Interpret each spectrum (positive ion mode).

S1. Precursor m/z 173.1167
tall, 33-100%: m/z 155.107 [C9H15O2+ (H2O lost)] 173.117 [C9H17O3+ precursor]
medium, 8-33%: m/z 109.101 [C8H13+ (CH2O2 + H2O lost)] 111.080 [C7H11O+ (C2H6O2 lost)] 115.007 153.076 167.953
short, 0-8%: m/z 127.125
ID: C9H17O3+; most likely C9H16O3 as [M+H]+. No structure assigned. RT 4.7 min.
Structure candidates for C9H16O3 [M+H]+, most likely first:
0.14 CC1CC2OC(C)(CC2CO)O1
0.06 7-methyl-1,4-dioxaspiro[4.5]decan-7-ol, CC1(O)CCCC2(C1)OCCO2
0.04 7-methyl-1,4-dioxaspiro[4.5]decan-8-ol, CC1CC2(CCC1O)OCCO2
0.76 not listed

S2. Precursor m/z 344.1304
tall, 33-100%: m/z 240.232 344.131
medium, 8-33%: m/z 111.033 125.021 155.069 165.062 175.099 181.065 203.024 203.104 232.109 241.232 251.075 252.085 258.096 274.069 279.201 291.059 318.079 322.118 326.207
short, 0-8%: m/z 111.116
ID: Low-mass fragments fit 111.116 C8H15+. RT 4.8 min.

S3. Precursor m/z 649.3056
tall, 33-100%: m/z 155.070 [C8H11O3+] 217.109 [C10H17O5+] 389.180 [C18H29O9+] 649.308 [C30H49O15+ precursor]
medium, 8-33%: m/z 129.055 [C6H9O3+] 156.073 173.081 [C8H13O4+] 199.105 252.983 [C6H5O11+] 277.125 [C19H17O2+] 284.157 337.097 [C9H21O13+] 345.158 [C16H25O8+] 356.962 365.173 372.168 396.130 460.794 477.233 [C22H37O11+ (C8H12O4 lost)] 605.290 647.330 647.394
ID: Ion formula probably C30H49O15+. Another ion of the same compound would help confirm this. RT 4.8 min.

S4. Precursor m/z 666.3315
tall, 33-100%: m/z 112.050 119.090 127.040 [C6H7O3+] 155.072 [C8H11O3+] 167.074 173.082 [C8H13O4+] 189.095 217.111 249.068 325.168 328.141 [C15H22NO7+] 344.130 360.670 378.180 [C16H28NO9+] 456.312 457.171 463.847 477.186 [C17H33O15+ (C13H19N lost)] 563.410 649.307 [C30H49O15+ (NH3 lost)] 650.306 [C29H48NO15+ (CH4 lost)] 666.333 [C30H52NO15+ precursor]
ID: The ion is C30H52NO15+. A better scan would help confirm this. RT 4.8 min.

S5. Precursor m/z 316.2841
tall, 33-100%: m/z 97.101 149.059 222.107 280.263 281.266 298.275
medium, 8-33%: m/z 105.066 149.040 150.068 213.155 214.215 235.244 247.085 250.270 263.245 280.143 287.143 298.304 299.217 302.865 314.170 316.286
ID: Ion formula probably C18H38NO3+. Some main peaks are unassigned, so the spectrum may be mixed. RT 4.8 min.

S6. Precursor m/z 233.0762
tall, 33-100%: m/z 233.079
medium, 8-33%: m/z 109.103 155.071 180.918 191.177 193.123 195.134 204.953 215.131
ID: Ion formula probably C11H14NaO4+. A better scan would help confirm this. Some main peaks are unassigned, so the spectrum may be mixed. RT 4.9 min.

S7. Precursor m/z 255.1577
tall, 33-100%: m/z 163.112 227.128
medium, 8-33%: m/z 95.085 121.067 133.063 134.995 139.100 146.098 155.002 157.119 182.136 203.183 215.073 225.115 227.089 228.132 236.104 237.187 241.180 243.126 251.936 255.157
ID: The ion is C14H23O4+. A better scan would help confirm this. RT 4.9 min.

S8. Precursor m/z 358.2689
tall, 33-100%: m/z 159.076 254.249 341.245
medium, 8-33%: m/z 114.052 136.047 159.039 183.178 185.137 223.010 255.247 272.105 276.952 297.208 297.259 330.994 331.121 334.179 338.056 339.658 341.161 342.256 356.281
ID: Ion formula probably C18H36N3O4+. RT 4.9 min.

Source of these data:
Organism or sample type: Homo sapiens
Acquired on: maXis
Method: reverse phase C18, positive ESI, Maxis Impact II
Material: skin swab, armpit
Clinical group: healthy
Time: Week 5
Study: Lululemon clothes study
Repository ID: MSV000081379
